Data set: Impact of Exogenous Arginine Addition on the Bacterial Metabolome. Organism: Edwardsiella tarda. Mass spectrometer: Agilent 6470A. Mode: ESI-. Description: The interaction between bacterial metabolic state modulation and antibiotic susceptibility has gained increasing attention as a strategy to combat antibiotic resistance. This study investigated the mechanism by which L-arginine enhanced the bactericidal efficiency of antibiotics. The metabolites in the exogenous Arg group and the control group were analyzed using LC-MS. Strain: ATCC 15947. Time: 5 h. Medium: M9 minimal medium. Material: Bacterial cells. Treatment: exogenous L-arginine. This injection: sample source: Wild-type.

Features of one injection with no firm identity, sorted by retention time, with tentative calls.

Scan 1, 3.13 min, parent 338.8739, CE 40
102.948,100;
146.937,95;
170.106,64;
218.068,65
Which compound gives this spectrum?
Reads as inorganic or metal-containing ion. A better scan would help confirm this. The spectrum may be mixed.

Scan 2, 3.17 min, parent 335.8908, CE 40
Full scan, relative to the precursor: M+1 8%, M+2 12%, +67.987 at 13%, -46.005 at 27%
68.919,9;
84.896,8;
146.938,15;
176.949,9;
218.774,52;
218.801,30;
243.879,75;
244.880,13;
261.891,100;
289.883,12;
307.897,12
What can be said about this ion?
Reads as inorganic or metal-containing ion.

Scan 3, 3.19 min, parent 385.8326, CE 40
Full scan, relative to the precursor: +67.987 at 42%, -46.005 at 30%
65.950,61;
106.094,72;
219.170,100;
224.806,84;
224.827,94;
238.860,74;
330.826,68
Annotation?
Reads as inorganic or metal-containing ion.

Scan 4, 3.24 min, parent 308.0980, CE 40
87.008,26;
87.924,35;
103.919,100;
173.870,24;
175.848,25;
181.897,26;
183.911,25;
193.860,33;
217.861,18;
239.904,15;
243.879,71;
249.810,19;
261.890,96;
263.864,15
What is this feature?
Best ion formula, uncertain: C11H18NO9-. This spectrum alone may not be enough to confirm it. Much of the strong signal is not assigned to this ion. The spectrum may be mixed.

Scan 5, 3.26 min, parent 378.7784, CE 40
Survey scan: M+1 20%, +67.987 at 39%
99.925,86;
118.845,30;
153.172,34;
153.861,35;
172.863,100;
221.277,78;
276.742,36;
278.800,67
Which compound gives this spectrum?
Reads as inorganic or metal-containing ion. A better scan would help confirm this.

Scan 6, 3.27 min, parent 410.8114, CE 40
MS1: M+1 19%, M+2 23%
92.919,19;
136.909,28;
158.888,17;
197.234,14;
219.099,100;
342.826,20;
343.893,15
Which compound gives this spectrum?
Reads as inorganic or metal-containing ion.

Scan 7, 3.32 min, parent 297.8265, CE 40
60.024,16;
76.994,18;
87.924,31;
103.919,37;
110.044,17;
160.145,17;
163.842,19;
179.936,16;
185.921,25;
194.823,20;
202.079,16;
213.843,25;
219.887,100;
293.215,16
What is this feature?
Reads as inorganic or metal-containing ion. The spectrum may be mixed.

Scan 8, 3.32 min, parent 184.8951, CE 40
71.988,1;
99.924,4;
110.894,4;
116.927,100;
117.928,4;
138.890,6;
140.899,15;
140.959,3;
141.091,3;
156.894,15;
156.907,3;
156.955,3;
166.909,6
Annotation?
Reads as inorganic or metal-containing ion. The spectrum may be mixed.

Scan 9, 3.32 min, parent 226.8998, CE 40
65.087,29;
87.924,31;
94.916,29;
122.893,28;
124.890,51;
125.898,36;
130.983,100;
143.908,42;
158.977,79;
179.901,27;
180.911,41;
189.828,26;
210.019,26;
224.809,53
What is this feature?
Reads as inorganic or metal-containing ion. The spectrum may be mixed.

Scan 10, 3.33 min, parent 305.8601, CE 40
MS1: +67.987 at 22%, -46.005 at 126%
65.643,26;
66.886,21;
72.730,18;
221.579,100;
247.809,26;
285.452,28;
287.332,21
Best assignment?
Reads as inorganic or metal-containing ion. A better scan would help confirm this.

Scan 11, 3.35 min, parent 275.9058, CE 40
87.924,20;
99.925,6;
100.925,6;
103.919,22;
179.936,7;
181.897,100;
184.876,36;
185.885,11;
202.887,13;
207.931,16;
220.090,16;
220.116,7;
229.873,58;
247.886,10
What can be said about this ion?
Reads as inorganic or metal-containing ion. The spectrum may be mixed.

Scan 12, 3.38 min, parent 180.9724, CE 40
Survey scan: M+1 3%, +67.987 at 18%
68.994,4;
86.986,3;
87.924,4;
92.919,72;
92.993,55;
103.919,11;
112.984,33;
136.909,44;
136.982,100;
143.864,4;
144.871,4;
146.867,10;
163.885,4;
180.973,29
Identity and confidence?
Reads as inorganic or metal-containing ion.

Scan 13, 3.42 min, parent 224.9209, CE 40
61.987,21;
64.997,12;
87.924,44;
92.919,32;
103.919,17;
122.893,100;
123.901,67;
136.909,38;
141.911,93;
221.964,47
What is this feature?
Reads as inorganic or metal-containing ion. The spectrum may be mixed.

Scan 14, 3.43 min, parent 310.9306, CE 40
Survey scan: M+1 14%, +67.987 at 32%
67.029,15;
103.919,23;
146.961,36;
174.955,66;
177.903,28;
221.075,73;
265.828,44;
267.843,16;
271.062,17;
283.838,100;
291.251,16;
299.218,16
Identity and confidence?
Reads as inorganic or metal-containing ion.

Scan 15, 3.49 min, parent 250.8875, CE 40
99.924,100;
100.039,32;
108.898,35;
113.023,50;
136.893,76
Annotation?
Reads as inorganic or metal-containing ion. The spectrum may be mixed.
